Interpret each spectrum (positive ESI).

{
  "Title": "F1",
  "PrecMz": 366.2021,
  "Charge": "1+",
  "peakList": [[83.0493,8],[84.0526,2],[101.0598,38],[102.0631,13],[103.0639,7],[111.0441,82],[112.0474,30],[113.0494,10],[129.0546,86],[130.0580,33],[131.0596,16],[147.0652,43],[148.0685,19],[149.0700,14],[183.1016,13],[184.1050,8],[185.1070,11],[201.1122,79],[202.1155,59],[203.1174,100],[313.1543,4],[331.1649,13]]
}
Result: Reads as magnesium adduct ion (MgC16H35O5Cl+). RT 6.6 min.

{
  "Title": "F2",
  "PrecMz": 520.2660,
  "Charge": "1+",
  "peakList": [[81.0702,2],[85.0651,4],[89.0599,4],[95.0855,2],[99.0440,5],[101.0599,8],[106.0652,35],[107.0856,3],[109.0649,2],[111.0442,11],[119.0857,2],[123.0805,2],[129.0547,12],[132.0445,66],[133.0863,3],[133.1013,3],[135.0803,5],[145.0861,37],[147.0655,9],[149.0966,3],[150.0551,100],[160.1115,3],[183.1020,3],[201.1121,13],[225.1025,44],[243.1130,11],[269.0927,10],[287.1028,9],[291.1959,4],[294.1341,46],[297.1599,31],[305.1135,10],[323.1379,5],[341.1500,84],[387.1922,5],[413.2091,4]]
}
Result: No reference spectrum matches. Ranked ion formulas (unconfirmed): C26H38N3O8+ (score 0.37, explains 98%). By mass alone: 147.0655 C6H11O4+, 145.0861 C7H13O3+, 111.0442 C6H7O2+, 106.0652 C7H8N+, 101.0599 C5H9O2+, 99.0440 C5H7O2+. RT 8.5 min.

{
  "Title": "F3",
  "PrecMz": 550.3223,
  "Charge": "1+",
  "peakList": [[81.0702,17,"C6H9+"],[83.0494,29,"C5H7O+"],[89.0599,13,"C4H9O2+"],[93.0701,18,"C7H9+"],[95.0492,10,"C6H7O+"],[95.0858,16,"C7H11+"],[99.0441,24,"C5H7O2+"],[101.0597,38,"C5H9O2+"],[107.0855,19,"C8H11+"],[109.0650,13,"C7H9O+"],[109.1012,18,"C8H13+"],[111.0441,100,"C6H7O2+"],[115.0755,21,"C6H11O2+"],[119.0859,14,"C9H11+"],[121.1014,14,"C9H13+"],[123.0804,15,"C8H11O+"],[129.0547,81],[133.1014,15,"C10H13+"],[135.0805,11,"C9H11O+"],[137.0966,10,"C9H13O+"],[143.0704,46,"C7H11O3+"],[147.0654,54,"C6H11O4+"],[147.1170,12,"C11H15+"],[155.0701,10,"C8H11O3+"],[161.0811,61,"C7H13O4+"],[173.0814,40,"C8H13O4+"],[183.1018,32,"C10H15O3+"],[187.0966,38,"C9H15O4+"],[201.1122,88,"C10H17O4+"],[215.1279,69,"C11H19O4+"],[273.1336,18,"C13H21O6+"],[291.1967,12,"C18H27O3+"],[300.2693,11,"C21H34N+"],[329.1592,11,"C16H25O7+"],[387.2009,17,"C19H31O8+ (C7H17NO3 lost)"],[550.3301,25]]
}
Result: Best ion formula, uncertain: C26H48NO11+. RT 9.5 min.

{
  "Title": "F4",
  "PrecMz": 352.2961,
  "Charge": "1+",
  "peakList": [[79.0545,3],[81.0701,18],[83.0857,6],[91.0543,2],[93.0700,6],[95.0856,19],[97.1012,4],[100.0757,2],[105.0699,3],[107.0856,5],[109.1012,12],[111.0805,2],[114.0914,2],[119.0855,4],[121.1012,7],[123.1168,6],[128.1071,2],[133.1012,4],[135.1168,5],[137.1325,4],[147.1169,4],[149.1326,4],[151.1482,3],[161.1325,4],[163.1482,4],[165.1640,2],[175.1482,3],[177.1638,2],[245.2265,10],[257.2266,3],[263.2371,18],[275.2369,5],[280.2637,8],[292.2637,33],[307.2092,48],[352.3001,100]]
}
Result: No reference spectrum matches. No confident formula. By mass alone: 165.1640 C12H21+, 163.1482 C12H19+, 161.1325 C12H17+, 151.1482 C11H19+, 149.1326 C11H17+, 147.1169 C11H15+, 137.1325 C10H17+, 135.1168 C10H15+, 133.1012 C10H13+, 123.1168 C9H15+, 121.1012 C9H13+, 119.0855 C9H11+, 109.1012 C8H13+, 107.0856 C8H11+, 105.0699 C8H9+, 97.1012 C7H13+, 95.0856 C7H11+, 93.0700 C7H9+, 83.0857 C6H11+, 81.0701 C6H9+, 79.0545 C6H7+. RT 10.6 min.

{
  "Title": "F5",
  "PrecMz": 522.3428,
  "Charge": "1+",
  "peakList": [[81.0701,19,"C6H9+"],[93.0699,13,"C7H9+"],[95.0856,35,"C7H11+"],[105.0699,11,"C8H9+"],[107.0856,17,"C8H11+"],[109.1012,29,"C8H13+"],[119.0858,16,"C9H11+"],[121.1013,18,"C9H13+"],[123.1170,20,"C9H15+"],[133.1013,17,"C10H13+"],[135.1169,15,"C10H15+"],[137.1327,15,"C10H17+"],[145.1014,15,"C11H13+"],[147.1169,11,"C11H15+"],[149.1329,25,"C11H17+"],[159.1174,11,"C12H15+"],[161.1328,12,"C12H17+"],[163.1482,63,"C12H19+"],[173.1328,13,"C13H17+"],[175.1482,16,"C13H19+"],[177.1639,14,"C13H21+"],[189.1643,10,"C14H21+"],[191.1795,41,"C14H23+"],[225.0427,10],[243.2106,22,"C18H27+"],[245.2272,12,"C18H29+"],[257.2266,33,"C19H29+"],[299.0620,9],[300.0640,12],[337.2528,14],[355.2630,16,"C24H35O2+ (C5H13NO5 lost)"],[365.2478,74],[383.2582,100],[401.2690,72,"C25H37O4+ (C4H11NO3 lost)"],[469.2963,10,"C29H41O5+ (2 H2O + NH3 lost)"],[487.3060,41,"C29H43O6+ (H2O + NH3 lost)"]]
}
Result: C29H48NO7+; most likely C29H44O7 as [M+NH4]+. No structure assigned. Class: Prenol lipids. RT 10.7 min.

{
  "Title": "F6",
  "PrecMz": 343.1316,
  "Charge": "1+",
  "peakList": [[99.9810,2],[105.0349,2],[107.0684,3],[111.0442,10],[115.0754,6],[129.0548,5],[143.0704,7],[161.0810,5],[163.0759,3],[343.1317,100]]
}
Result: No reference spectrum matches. No confident formula. By mass alone: 161.0810 C7H13O4+, 143.0704 C7H11O3+, 115.0754 C6H11O2+, 111.0442 C6H7O2+. RT 11.9 min.

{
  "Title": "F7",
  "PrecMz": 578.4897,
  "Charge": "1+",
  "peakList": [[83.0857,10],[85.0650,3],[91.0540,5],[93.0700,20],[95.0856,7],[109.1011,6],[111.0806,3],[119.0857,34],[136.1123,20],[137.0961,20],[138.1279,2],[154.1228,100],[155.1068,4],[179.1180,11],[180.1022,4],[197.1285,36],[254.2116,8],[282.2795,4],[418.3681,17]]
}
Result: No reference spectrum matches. Ranked ion formulas (unconfirmed): C34H64N3O4+ (score 0.31, explains 98%). By mass alone: 154.1228 C9H16NO+, 137.0961 C9H13O+, 136.1123 C9H14N+, 119.0857 C9H11+, 109.1011 C8H13+, 95.0856 C7H11+, 93.0700 C7H9+, 91.0540 C7H7+, 83.0857 C6H11+. RT 12.0 min.

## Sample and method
Source given for the study: environmental samples
MS platform: Q Exactive
Study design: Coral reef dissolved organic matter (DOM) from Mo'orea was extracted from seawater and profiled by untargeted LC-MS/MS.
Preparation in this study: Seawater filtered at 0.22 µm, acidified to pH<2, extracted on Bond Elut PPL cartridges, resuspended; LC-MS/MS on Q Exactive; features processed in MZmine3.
Setting: coral reef, Mo'orea
Method: Q Exactive LC-MS/MS, PPL extract
Material: seawater DOM (PPL extract)
Dataset: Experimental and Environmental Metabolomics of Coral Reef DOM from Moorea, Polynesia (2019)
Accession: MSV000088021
